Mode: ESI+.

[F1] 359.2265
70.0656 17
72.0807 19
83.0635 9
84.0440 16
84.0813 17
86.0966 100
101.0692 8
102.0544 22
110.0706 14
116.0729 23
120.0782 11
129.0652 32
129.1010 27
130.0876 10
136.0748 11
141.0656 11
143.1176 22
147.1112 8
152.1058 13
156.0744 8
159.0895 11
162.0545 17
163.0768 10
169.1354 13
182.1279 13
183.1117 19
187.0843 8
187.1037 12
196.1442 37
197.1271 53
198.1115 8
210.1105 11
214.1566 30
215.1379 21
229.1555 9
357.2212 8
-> [M+H]+ of C16H30N4O5; a weak lead is Gln-Val-Leu, CC(C)CC(NC(=O)C(NC(=O)C(N)CCC(N)=O)C(C)C)C(=O)O or something close to it. Confidence 0.51. Retention 102 s.
Peak assignments: 70.0656: C4H8N+; 72.0807: C4H10N+; 84.0440: C4H6NO+; 84.0813: C5H10N+; 86.0966: C5H12N+; 102.0544: C4H8NO2+; 110.0706: C5H8N3+; 129.0652: C5H9N2O2+; 129.1010: C6H13N2O+; 136.0748: C8H10NO+; 141.0656: C6H9N2O2+; 143.1176: C7H15N2O+; 147.1112: C6H15N2O2+; 152.1058: C9H14NO+; 162.0545: C9H8NO2+ (C7H23N3O3 lost); 182.1279: C9H16N3O+ (C7H15NO4 lost); 183.1117: C9H15N2O2+ (C7H16N2O3 lost); 196.1442: C10H18N3O+ (C6H13NO4 lost); 197.1271: C10H17N2O2+ (C6H14N2O3 lost); 198.1115: C10H16NO3+ (C6H15N3O2 lost); 210.1105: C11H16NO3+ (C5H15N3O2 lost); 214.1566: C15H20N+ (CH11N3O5 lost); 215.1379: C10H19N2O3+ (C6H12N2O2 lost)

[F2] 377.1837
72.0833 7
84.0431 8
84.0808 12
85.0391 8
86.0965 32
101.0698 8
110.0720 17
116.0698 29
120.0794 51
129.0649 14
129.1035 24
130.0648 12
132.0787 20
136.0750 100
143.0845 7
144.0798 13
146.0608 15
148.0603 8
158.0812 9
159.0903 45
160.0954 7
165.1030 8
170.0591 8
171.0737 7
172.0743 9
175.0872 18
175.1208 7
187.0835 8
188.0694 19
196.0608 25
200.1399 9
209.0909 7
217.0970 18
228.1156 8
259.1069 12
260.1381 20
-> [M+H]+ of C18H24N4O5; a weak lead is CC(NC(=O)C(Cc1c[nH]c2ccccc12)NC(=O)C(N)C(C)O)C(=O)O or something close to it. Confidence 0.52. Retention 111 s.
Structure candidates for C18H24N4O5 [M+H]+, most likely first: CC(NC(=O)C(Cc1c[nH]c2ccccc12)NC(=O)C(N)C(C)O)C(=O)O 41%; other 59%
Peak assignments: 84.0431: C4H6NO+; 84.0808: C5H10N+; 85.0391: C3H5N2O+; 86.0965: C5H12N+; 101.0698: C4H9N2O+; 116.0698: C5H10NO2+; 129.0649: C5H9N2O2+; 130.0648: C9H8N+; 136.0750: C8H10NO+; 143.0845: C11H11+; 144.0798: C10H10N+; 148.0603: C5H10NO4+; 158.0812: C7H12NO3+; 159.0903: C10H11N2+; 170.0591: C11H8NO+; 172.0743: C11H10NO+; 175.1208: C11H15N2+; 188.0694: C11H10NO2+ (C7H15N3O3 lost); 196.0608: C9H10NO4+ (C9H15N3O lost); 209.0909: C10H13N2O3+ (C8H12N2O2 lost); 217.0970: C12H13N2O2+ (C6H12N2O3 lost); 259.1069: C14H15N2O3+ (C4H10N2O2 lost); 260.1381: C14H18N3O2+ (C4H7NO3 lost)

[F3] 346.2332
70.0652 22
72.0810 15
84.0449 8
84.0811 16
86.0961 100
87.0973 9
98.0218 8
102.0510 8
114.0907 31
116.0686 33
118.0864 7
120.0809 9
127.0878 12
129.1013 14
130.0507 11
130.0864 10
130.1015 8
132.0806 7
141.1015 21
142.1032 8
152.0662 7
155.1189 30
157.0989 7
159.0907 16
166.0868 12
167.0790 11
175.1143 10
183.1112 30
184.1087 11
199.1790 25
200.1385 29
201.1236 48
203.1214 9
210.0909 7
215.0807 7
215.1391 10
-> Likely formula C16H31N3O5 ([M+H]+, ion C16H32N3O5+). Confidence 0.73. Retention 108 s.
Peak assignments: 70.0652: C4H8N+; 72.0810: C4H10N+; 84.0449: C4H6NO+; 84.0811: C5H10N+; 86.0961: C5H12N+; 114.0907: C6H12NO+; 118.0864: C5H12NO2+; 129.1013: C6H13N2O+; 130.0864: C6H12NO2+; 132.0806: C9H10N+; 141.1015: C7H13N2O+; 152.0662: C3H10N3O4+ (C13H22O lost); 159.0907: C10H11N2+ (C6H21NO5 lost); 183.1112: C9H15N2O2+ (C7H17NO3 lost); 199.1790: C11H23N2O+ (C5H9NO4 lost); 200.1385: C9H18N3O2+ (C7H14O3 lost); 201.1236: C9H17N2O3+ (C7H15NO2 lost); 215.1391: C10H19N2O3+ (C6H13NO2 lost)

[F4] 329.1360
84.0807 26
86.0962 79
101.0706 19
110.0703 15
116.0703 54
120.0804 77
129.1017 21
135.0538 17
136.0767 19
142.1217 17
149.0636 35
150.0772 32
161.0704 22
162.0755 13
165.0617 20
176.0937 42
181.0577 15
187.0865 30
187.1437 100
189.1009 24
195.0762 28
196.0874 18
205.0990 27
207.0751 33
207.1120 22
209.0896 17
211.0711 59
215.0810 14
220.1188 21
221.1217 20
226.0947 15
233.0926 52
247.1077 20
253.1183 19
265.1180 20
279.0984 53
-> Reads as calcium adduct ion (CaC10H27NO8+). Confidence 0.52. Retention 119 s.

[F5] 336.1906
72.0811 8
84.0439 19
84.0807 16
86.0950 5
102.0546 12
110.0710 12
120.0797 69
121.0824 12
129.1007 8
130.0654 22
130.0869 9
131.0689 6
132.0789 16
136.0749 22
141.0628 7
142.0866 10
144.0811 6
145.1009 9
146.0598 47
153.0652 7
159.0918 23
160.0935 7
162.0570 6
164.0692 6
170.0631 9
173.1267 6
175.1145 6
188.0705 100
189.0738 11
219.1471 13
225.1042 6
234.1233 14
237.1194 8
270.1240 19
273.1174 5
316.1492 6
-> Likely formula C17H25N3O4 ([M+H]+, ion C17H26N3O4+). This scan alone may not settle the call. Confidence 0.91. Retention 113 s.
Structure candidates for C17H25N3O4 [M+H]+, most likely first: Phe-Ala-Val, CC(NC(=O)C(N)Cc1ccccc1)C(=O)NC(C(=O)O)C(C)C 7%; CC(=O)NC(Cc1ccccc1)C(=O)NC(CCCCN)C(=O)O 3%; other 90%
Peak assignments: 72.0811: C4H10N+; 84.0439: C4H6NO+; 84.0807: C5H10N+; 86.0950: C5H12N+; 102.0546: C4H8NO2+; 110.0710: C5H8N3+; 129.1007: C6H13N2O+; 130.0654: C9H8N+; 136.0749: C8H10NO+; 142.0866: C7H12NO2+ (C10H14N2O2 lost); 144.0811: C10H10N+ (C7H16N2O4 lost); 145.1009: C11H13+ (C6H13N3O4 lost); 146.0598: C9H8NO+ (C8H18N2O3 lost); 153.0652: C7H9N2O2+ (C10H17NO2 lost); 159.0918: C10H11N2+ (C7H15NO4 lost); 164.0692: C9H10NO2+ (C8H16N2O2 lost); 173.1267: C8H17N2O2+ (C9H9NO2 lost); 188.0705: C11H10NO2+ (C6H16N2O2 lost); 219.1471: C13H19N2O+ (C4H7NO3 lost); 234.1233: C12H16N3O2+ (C5H10O2 lost)

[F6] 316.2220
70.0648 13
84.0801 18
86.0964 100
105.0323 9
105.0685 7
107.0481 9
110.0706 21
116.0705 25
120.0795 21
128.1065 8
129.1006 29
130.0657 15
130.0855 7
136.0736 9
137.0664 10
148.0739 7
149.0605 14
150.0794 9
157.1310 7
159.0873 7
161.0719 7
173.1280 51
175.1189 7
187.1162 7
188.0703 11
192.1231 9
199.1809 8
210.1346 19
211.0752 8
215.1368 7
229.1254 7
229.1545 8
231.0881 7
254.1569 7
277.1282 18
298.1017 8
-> Best ion formula, uncertain: C15H30N3O4+. The call may need more than this one scan. Confidence 0.61. Retention 98 s.
Peak assignments: 70.0648: C4H8N+; 84.0801: C5H10N+; 86.0964: C5H12N+; 105.0323: C7H5O+; 105.0685: C8H9+; 107.0481: C7H7O+; 110.0706: C5H8N3+; 116.0705: C5H10NO2+; 128.1065: C7H14NO+ (C8H16N2O3 lost); 129.1006: C6H13N2O+ (C9H17NO3 lost); 130.0855: C6H12NO2+ (C9H18N2O2 lost); 148.0739: C9H10NO+ (C6H20N2O3 lost); 173.1280: C8H17N2O2+ (C7H13NO2 lost); 192.1231: C8H18NO4+ (C7H12N2 lost); 199.1809: C11H23N2O+ (C4H7NO3 lost); 210.1346: C11H18N2O2+•; 215.1368: C10H19N2O3+ (C5H11NO lost); 229.1545: C11H21N2O3+ (C4H9NO lost)

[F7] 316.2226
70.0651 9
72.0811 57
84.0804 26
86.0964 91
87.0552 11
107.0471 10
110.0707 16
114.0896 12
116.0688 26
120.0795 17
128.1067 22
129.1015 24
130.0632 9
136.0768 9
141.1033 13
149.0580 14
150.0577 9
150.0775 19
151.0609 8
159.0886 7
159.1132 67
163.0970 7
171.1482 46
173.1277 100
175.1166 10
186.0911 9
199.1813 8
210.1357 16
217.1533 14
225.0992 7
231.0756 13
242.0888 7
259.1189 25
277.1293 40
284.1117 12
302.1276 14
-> Best ion formula, uncertain: C15H30N3O4+. Confidence 0.65. Retention 120 s.
Peak assignments: 70.0651: C4H8N+; 72.0811: C4H10N+; 84.0804: C5H10N+; 86.0964: C5H12N+; 87.0552: C3H7N2O+; 110.0707: C5H8N3+; 128.1067: C7H14NO+ (C8H16N2O3 lost); 129.1015: C6H13N2O+ (C9H17NO3 lost); 150.0775: C8H10N2O+•; 171.1482: C9H19N2O+ (C6H11NO3 lost); 173.1277: C8H17N2O2+ (C7H13NO2 lost); 210.1357: C11H18N2O2+•; 217.1533: C10H21N2O3+ (C5H9NO lost)

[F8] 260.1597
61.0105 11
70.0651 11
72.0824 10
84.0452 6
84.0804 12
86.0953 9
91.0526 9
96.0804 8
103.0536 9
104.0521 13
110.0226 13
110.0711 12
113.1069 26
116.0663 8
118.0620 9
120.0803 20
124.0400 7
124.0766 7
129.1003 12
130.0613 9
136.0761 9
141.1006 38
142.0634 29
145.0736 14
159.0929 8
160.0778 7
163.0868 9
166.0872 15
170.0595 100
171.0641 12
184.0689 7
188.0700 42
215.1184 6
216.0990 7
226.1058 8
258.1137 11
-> By mass alone: 113.1069 C6H13N2+, 110.0226 C5H4NO2+, 96.0804 C6H10N+, 86.0953 C5H12N+, 84.0804 C5H10N+, 70.0651 C4H8N+. Retention 111 s.

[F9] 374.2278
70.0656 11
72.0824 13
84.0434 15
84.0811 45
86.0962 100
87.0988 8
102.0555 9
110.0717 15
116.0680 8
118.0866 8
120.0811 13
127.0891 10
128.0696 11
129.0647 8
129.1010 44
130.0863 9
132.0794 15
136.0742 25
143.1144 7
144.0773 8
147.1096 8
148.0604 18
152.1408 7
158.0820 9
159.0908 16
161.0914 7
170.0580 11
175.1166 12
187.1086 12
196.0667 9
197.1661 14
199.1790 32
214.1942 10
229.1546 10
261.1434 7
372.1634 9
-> Likely formula C17H31N3O6 ([M+H]+, ion C17H32N3O6+). This scan alone may not settle the call. Confidence 0.92. Retention 95 s.
Structure candidates for C17H31N3O6 [M+H]+, most likely first: Leu-Leu-Glu, CC(C)CC(N)C(=O)NC(CC(C)C)C(=O)NC(CCC(=O)O)C(=O)O 8%; Ile-Ile-Glu, CCC(C)C(N)C(=O)NC(C(=O)NC(CCC(=O)O)C(=O)O)C(C)CC 4%; other 88%
Peak assignments: 70.0656: C4H8N+; 84.0434: C4H6NO+; 84.0811: C5H10N+; 86.0962: C5H12N+; 102.0555: C4H8NO2+; 110.0717: C5H8N3+; 118.0866: C5H12NO2+; 128.0696: C6H10NO2+; 129.0647: C5H9N2O2+; 129.1010: C6H13N2O+; 130.0863: C6H12NO2+; 132.0794: C9H10N+; 136.0742: C8H10NO+; 148.0604: C5H10NO4+; 159.0908: C10H11N2+; 161.0914: C6H13N2O3+; 187.1086: C11H13N3+•; 199.1790: C11H23N2O+ (C6H9NO5 lost); 229.1546: C11H21N2O3+ (C6H11NO3 lost); 261.1434: C11H21N2O5+ (C6H11NO lost)

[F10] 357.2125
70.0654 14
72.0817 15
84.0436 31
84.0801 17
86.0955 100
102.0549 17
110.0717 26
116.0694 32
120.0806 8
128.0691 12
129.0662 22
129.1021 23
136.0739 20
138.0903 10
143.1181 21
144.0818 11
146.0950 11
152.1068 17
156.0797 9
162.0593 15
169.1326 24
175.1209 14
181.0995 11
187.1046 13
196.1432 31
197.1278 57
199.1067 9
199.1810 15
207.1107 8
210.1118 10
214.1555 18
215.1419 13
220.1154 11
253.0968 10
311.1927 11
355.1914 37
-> Best ion formula, uncertain: C16H29N4O5+. This ion alone may not settle the call. Confidence 0.82. Retention 95 s.
Peak assignments: 70.0654: C4H8N+; 84.0436: C4H6NO+; 84.0801: C5H10N+; 86.0955: C5H12N+; 102.0549: C4H8NO2+; 116.0694: C5H10NO2+; 128.0691: C6H10NO2+; 129.0662: C5H9N2O2+; 129.1021: C6H13N2O+; 138.0903: C8H12NO+; 143.1181: C7H15N2O+; 146.0950: C10H12N+; 152.1068: C9H14NO+; 156.0797: C11H10N+; 169.1326: C9H17N2O+ (C7H12N2O4 lost); 175.1209: C11H15N2+ (C5H14N2O5 lost); 181.0995: C14H13+ (C2H16N4O5 lost); 196.1432: C10H18N3O+ (C6H11NO4 lost); 197.1278: C10H17N2O2+ (C6H12N2O3 lost); 199.1067: C9H15N2O3+ (C7H14N2O2 lost); 207.1107: C11H15N2O2+ (C5H14N2O3 lost); 210.1118: C11H16NO3+ (C5H13N3O2 lost)

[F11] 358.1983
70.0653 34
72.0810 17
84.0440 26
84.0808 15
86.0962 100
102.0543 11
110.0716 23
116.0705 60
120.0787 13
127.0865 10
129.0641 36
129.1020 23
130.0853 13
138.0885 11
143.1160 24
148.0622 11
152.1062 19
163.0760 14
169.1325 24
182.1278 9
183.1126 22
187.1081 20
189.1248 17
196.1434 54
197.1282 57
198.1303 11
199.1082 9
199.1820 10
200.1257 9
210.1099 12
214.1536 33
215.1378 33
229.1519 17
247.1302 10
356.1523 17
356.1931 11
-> Best ion formula, uncertain: C16H28N3O6+. The call may need more than this one scan. Confidence 0.62. Retention 100 s.
Structure candidates for C16H27N3O6 [M+H]+, most likely first: Ile-Glu-Pro, CCC(C)C(N)C(=O)NC(CCC(=O)O)C(=O)N1CCCC1C(=O)O 14%; Leu-Glu-Pro, CC(C)CC(N)C(=O)NC(CCC(=O)O)C(=O)N1CCCC1C(=O)O 4%; other 82%
Peak assignments: 70.0653: C4H8N+; 72.0810: C4H10N+; 84.0440: C4H6NO+; 84.0808: C5H10N+; 86.0962: C5H12N+; 102.0543: C4H8NO2+; 110.0716: C5H8N3+; 116.0705: C5H10NO2+; 127.0865: C6H11N2O+; 129.0641: C5H9N2O2+; 129.1020: C6H13N2O+; 130.0853: C6H12NO2+; 143.1160: C7H15N2O+; 148.0622: C8H8N2O+•; 152.1062: C9H14NO+; 169.1325: C9H17N2O+ (C7H11NO5 lost); 182.1278: C9H16N3O+ (C7H12O5 lost); 183.1126: C9H15N2O2+ (C7H13NO4 lost); 187.1081: C8H15N2O3+ (C8H13NO3 lost); 189.1248: C11H15N3+•; 196.1434: C10H18N3O+ (C6H10O5 lost); 197.1282: C10H17N2O2+ (C6H11NO4 lost); 200.1257: C10H18NO3+ (C6H10N2O3 lost); 214.1536: C10H20N3O2+ (C6H8O4 lost); 215.1378: C10H19N2O3+ (C6H9NO3 lost); 229.1519: C11H21N2O3+ (C5H7NO3 lost)

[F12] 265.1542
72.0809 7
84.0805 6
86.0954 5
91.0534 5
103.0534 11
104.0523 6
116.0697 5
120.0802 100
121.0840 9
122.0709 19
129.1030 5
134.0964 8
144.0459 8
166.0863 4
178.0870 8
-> Likely formula C14H20N2O3 ([M+H]+, ion C14H21N2O3+). This scan alone may not settle the call. Confidence 0.83. Retention 117 s.
Peak assignments: 72.0809: C4H10N+ (C10H11NO3 lost); 84.0805: C5H10N+ (C9H11NO3 lost); 86.0954: C5H12N+ (C9H9NO3 lost); 91.0534: C7H7+ (C7H14N2O3 lost); 103.0534: C8H7+ (C6H14N2O3 lost); 116.0697: C5H10NO2+ (C9H11NO lost); 122.0709: C8H10O+•; 134.0964: C9H12N+ (C5H9NO3 lost); 166.0863: C9H12NO2+ (C5H9NO lost)

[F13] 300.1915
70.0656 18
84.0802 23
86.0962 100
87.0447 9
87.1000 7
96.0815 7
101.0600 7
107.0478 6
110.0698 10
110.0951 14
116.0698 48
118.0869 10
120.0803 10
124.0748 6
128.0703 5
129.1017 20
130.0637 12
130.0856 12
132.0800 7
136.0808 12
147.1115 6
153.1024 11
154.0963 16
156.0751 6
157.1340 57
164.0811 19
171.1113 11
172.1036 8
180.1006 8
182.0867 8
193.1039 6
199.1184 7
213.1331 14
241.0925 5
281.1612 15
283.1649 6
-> Best ion formula, uncertain: C14H26N3O4+. This scan alone may not settle the call. Confidence 0.78. Retention 122 s.
Structure candidates for C14H25N3O4 [M+H]+, most likely first: Leu-Ala-Pro, CC(C)CC(N)C(=O)NC(C)C(=O)N1CCCC1C(=O)O 16%; Ala-Ile-Pro, CCC(C)C(NC(=O)C(C)N)C(=O)N1CCCC1C(=O)O 10%; Ile-Ala-Pro, CCC(C)C(N)C(=O)NC(C)C(=O)N1CCCC1C(=O)O 8%; Ala-Leu-Pro, CC(C)CC(NC(=O)C(C)N)C(=O)N1CCCC1C(=O)O 6%; other 60%
Peak assignments: 70.0656: C4H8N+; 84.0802: C5H10N+; 86.0962: C5H12N+; 87.0447: C4H7O2+; 101.0600: C5H9O2+ (C9H17N3O2 lost); 107.0478: C7H7O+ (C7H19N3O3 lost); 110.0698: C5H8N3+ (C9H18O4 lost); 110.0951: C7H12N+ (C7H14N2O4 lost); 116.0698: C5H10NO2+ (C9H16N2O2 lost); 124.0748: C7H10NO+ (C7H16N2O3 lost); 128.0703: C6H10NO2+ (C8H16N2O2 lost); 129.1017: C6H13N2O+ (C8H13NO3 lost); 130.0637: C9H8N+ (C5H18N2O4 lost); 130.0856: C6H12NO2+ (C8H14N2O2 lost); 132.0800: C9H10N+ (C5H16N2O4 lost); 147.1115: C6H15N2O2+ (C8H11NO2 lost); 153.1024: C8H13N2O+ (C6H13NO3 lost); 154.0963: C7H12N3O+ (C7H14O3 lost); 156.0751: C6H10N3O2+ (C8H16O2 lost); 164.0811: C8H10N3O+ (C6H16O3 lost); 171.1113: C8H15N2O2+ (C6H11NO2 lost); 180.1006: C10H14NO2+ (C4H12N2O2 lost); 283.1649: C14H23N2O4+ (NH3 lost)

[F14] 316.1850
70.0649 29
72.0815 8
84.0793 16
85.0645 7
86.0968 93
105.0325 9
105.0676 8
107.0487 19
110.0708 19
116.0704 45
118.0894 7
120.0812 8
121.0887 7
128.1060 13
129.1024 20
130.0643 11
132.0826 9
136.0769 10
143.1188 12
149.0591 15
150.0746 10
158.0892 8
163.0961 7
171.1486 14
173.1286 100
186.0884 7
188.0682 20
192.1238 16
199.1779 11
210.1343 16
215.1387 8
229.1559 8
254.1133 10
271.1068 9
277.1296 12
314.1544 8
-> Likely formula C14H25N3O5 ([M+H]+, ion C14H26N3O5+). Confidence 0.79. Retention 104 s.
Peak assignments: 70.0649: C4H8N+; 72.0815: C4H10N+; 84.0793: C5H10N+; 85.0645: C5H9O+; 86.0968: C5H12N+; 105.0325: C7H5O+; 107.0487: C7H7O+; 110.0708: C5H8N3+; 116.0704: C5H10NO2+; 128.1060: C7H14NO+ (C7H12N2O4 lost); 129.1024: C6H13N2O+ (C8H13NO4 lost); 130.0643: C9H8N+ (C5H18N2O5 lost); 149.0591: C9H9O2+ (C5H17N3O3 lost); 150.0746: C5H12NO4+ (C9H14N2O lost); 163.0961: C7H15O4+ (C7H11N3O lost); 171.1486: C9H19N2O+ (C5H7NO4 lost); 173.1286: C8H17N2O2+ (C6H9NO3 lost); 192.1238: C11H16N2O+•; 210.1343: C11H18N2O2+•; 215.1387: C10H19N2O3+ (C4H7NO2 lost); 254.1133: C11H16N3O4+ (C3H10O lost)

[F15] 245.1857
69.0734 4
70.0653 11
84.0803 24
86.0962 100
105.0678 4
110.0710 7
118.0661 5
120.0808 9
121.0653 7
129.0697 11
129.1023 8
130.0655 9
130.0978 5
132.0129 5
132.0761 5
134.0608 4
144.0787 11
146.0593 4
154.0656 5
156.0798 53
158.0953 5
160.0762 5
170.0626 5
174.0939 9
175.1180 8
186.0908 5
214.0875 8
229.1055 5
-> Likely formula C12H24N2O3 ([M+H]+, ion C12H25N2O3+). Class: Carboxylic acids and derivatives. Confidence 0.76. Retention 91 s.
Peak assignments: 70.0653: C4H8N+ (C8H17NO3 lost); 84.0803: C5H10N+ (C7H15NO3 lost); 86.0962: C5H12N+ (C7H13NO3 lost); 121.0653: C8H9O+ (C4H16N2O2 lost); 129.0697: C10H9+ (C2H16N2O3 lost); 129.1023: C6H13N2O+ (C6H12O2 lost); 130.0655: C9H8N+ (C3H17NO3 lost)

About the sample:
Organism: Homo sapiens
Mass spectrometer: maXis
Material: homogenized human fecal material
Method: positive polarity, maXis Q-TOF
Title: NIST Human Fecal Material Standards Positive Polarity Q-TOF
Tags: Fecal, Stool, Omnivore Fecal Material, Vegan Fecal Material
